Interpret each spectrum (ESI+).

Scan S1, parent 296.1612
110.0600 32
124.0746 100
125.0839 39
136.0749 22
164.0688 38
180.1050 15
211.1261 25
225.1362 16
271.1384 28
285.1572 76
No formula scored well. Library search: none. It comes off at 4.4 min.

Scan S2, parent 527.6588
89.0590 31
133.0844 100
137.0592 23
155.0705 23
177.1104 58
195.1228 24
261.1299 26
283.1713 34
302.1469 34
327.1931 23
By mass alone: 89.0590 C4H9O2+. No formula scored well. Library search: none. It comes off at 4.1 min.

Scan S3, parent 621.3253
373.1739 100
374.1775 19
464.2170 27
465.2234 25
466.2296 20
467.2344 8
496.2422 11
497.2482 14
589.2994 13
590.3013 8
Best ion formula, uncertain: C34H45N4O7+. Estimated probability 0.74. It comes off at 4.3 min.
Peak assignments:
465.2234 C28H33O6+
466.2296 C26H32N3O5+
497.2482 C29H37O7+
589.2994 C33H41N4O6+ (loss of CH4O)

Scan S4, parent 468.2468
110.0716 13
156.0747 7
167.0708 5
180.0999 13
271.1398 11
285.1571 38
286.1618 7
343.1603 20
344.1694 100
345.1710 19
Best ion formula, uncertain: C26H34N3O5+. A better scan would help confirm this. Estimated probability 0.72. It comes off at 4.1 min.
Peak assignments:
110.0716 C5H8N3+
167.0708 C9H11O3+
180.0999 C10H14NO2+
285.1571 C17H21N2O2+

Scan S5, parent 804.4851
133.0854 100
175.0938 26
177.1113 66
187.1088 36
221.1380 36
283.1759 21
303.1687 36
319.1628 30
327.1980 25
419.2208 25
Best ion formula, uncertain: C44H70NO12+. Estimated probability 0.58. It comes off at 4.1 min.
Peak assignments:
283.1759 C12H27O7+
419.2208 C27H31O4+

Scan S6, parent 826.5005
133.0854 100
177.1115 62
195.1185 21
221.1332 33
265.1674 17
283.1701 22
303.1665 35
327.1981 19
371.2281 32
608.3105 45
No formula scored well. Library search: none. It comes off at 4.2 min.

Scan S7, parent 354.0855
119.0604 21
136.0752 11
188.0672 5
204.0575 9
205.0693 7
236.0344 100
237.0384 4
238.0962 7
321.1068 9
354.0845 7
[M+H]+ of C16H14F3N3OS, probably Cc1c(OCC(F)(F)F)ccnc1CSc1nc2ccccc2[nH]1. Likely class: Benzimidazoles. Estimated probability 0.79. It comes off at 4.4 min.
Candidates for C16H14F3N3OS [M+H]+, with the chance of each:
Cc1c(OCC(F)(F)F)ccnc1CSc1nc2ccccc2[nH]1, p=0.79
something else, p=0.21
Peak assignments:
136.0752 C8H10NO+
238.0962 C14H12N3O+
354.0845 C16H15F3N3OS+ precursor

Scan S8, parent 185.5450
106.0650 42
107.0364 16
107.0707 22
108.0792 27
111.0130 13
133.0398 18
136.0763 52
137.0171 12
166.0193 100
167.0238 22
No formula scored well. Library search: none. It comes off at 4.2 min.

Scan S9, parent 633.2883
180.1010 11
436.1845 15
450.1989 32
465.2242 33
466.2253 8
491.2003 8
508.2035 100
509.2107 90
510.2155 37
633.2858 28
Best ion formula, uncertain: C34H41N4O8+. Estimated probability 0.59. It comes off at 4.3 min.
Peak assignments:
180.1010 C10H14NO2+
436.1845 C24H26N3O5+
450.1989 C25H28N3O5+
491.2003 C29H31O7+
508.2035 C27H30N3O7+
633.2858 C34H41N4O8+ precursor

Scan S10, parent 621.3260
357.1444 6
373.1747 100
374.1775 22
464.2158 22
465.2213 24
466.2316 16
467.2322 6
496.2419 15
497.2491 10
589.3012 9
Best ion formula, uncertain: C34H45N4O7+. Estimated probability 0.74. It comes off at 4.4 min.
Peak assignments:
373.1747 C20H25N2O5+
464.2158 C26H30N3O5+
465.2213 C28H33O6+
466.2316 C26H32N3O5+
496.2419 C27H34N3O6+
497.2491 C29H37O7+
589.3012 C33H41N4O6+ (loss of CH4O)

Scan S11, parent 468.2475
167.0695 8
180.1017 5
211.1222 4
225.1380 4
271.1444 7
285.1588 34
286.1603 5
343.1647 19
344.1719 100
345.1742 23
Formula candidates: C26H34N3O5+, score 0.25. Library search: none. It comes off at 4.2 min.

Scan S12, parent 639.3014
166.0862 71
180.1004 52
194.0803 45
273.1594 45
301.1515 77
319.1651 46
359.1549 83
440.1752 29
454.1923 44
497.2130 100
Ion C33H43N4O9+, likely [M+H]+ of C33H42N4O9; structure open. Likely class: Tetrapyrroles and derivatives. A better scan would help confirm this. Estimated probability 0.90. It comes off at 4.2 min.
Peak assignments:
166.0862 C9H12NO2+
180.1004 C10H14NO2+
194.0803 C10H12NO3+
273.1594 C16H21N2O2+
319.1651 C17H23N2O4+
359.1549 C14H23N4O7+
497.2130 C28H33O8+

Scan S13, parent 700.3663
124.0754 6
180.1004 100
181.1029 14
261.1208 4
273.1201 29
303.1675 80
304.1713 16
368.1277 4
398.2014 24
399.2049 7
Formula candidates: C35H58NO11S+, score 0.11. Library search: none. It comes off at 4.5 min.

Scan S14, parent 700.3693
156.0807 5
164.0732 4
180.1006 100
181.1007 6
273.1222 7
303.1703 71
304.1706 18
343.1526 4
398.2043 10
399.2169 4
By mass alone: 156.0807 C11H10N+. Formula candidates: C42H49F3N3O3+, score 0.84. The first would be C42H48F3N3O3 as [M+H]+. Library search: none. It comes off at 4.4 min.

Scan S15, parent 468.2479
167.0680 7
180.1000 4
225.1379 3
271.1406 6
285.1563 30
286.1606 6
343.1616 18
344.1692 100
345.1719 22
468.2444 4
Best ion formula, uncertain: C26H34N3O5+. A better scan would help confirm this. Estimated probability 0.74. It comes off at 4.2 min.
Peak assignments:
343.1616 C19H23N2O4+
468.2444 C26H34N3O5+ precursor

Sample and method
Organisms in the study include: Homo sapiens, Bacteria
Acquired on: Orbitrap Fusion
Preparation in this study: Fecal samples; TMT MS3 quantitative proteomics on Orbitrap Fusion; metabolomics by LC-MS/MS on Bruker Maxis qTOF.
Dataset: UC Severity Multiomics MSV000082094
